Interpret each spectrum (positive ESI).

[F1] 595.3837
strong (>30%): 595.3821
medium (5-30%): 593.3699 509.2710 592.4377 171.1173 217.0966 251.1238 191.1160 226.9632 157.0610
Best ion formula, uncertain: C31H56NaO9+. Another ion of the same compound would help confirm this. It comes off at 6.2 min.

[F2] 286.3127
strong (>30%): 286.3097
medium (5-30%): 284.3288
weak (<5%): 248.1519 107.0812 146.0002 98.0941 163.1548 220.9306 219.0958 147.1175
Best ion formula, uncertain: C18H40NO+. This scan alone may not settle the call. It comes off at 7.4 min.

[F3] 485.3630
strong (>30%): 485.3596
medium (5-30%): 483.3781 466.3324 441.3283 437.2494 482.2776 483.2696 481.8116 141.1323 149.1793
Best ion formula, uncertain: C29H50NaO4+. Another ion of the same compound would help confirm this. It comes off at 9.2 min.

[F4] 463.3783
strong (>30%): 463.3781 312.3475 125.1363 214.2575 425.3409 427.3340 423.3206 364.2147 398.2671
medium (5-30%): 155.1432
Best ion formula, uncertain: C29H51O4+. This scan alone may not settle the call. Some main peaks are unassigned, so the spectrum may be mixed. It comes off at 9.3 min.

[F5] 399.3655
strong (>30%): 399.3615 [precursor] 381.3495 [C28H45+ (H2O lost)]
medium (5-30%): 382.3525 159.1175 [C12H15+] 397.3379 145.1074 133.1017 [C10H13+] 187.1491 [C14H19+] 161.1304 171.1175 [C13H15+]
Best ion formula, uncertain: C28H47O+. It comes off at 9.8 min.
Ranked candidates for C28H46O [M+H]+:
- episterol, C=C(CCC(C)C1CCC2C3=CCC4CC(O)CCC4(C)C3CCC21C)C(C)C, p=23%
- fecosterol, C=C(CCC(C)C1CCC2C3=C(CCC21C)C1(C)CCC(O)CC1CC3)C(C)C, p=6%
- 22-Dihydroergocalciferol, C=C1CCC(O)CC1=CC=C1CCCC2(C)C1CCC2C(C)CCC(C)C(C)C, p=5%
- not listed, p=66%

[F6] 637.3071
strong (>30%): 637.3015 [precursor]
medium (5-30%): 226.9513 619.2868 [C37H39N4O5+ (H2O lost)] 559.2643 158.9629 362.9267 549.2860 [C34H37N4O3+ (C3H4O3 lost)] 422.2417 [C25H32N3O3+] 560.2719 [C32H38N3O6+ (C5H3N lost)] 617.4119
Best ion formula, uncertain: C37H41N4O6+. This scan alone may not settle the call. It comes off at 9.8 min.
Ranked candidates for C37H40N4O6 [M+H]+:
- C=Cc1c(C)c2cc3[nH]c(cc4nc(c(CC(=O)OC)c5nc(cc1[nH]2)C(C)=C5C(=O)OC)C(CCC(=O)OC)C4C)c(C)c3C=C, p=15%
- not listed, p=85%

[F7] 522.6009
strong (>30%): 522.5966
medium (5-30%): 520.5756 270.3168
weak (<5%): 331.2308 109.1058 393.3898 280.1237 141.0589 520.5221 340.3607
Best ion formula, uncertain: C36H76N+. This scan alone may not settle the call. It comes off at 9.8 min.

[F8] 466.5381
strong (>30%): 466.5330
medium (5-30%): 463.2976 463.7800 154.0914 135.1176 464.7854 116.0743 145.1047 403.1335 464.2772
Best ion formula, uncertain: C32H68N+. This scan alone may not settle the call. It comes off at 10.2 min.

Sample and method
Organism or sample type: Cyanobacteria
Instrument: maXis
Preparation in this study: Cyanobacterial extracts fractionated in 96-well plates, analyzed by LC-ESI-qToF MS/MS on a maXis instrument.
Method: LC-ESI-qToF MS/MS, maXis
Project: Cyanobacteria
MassIVE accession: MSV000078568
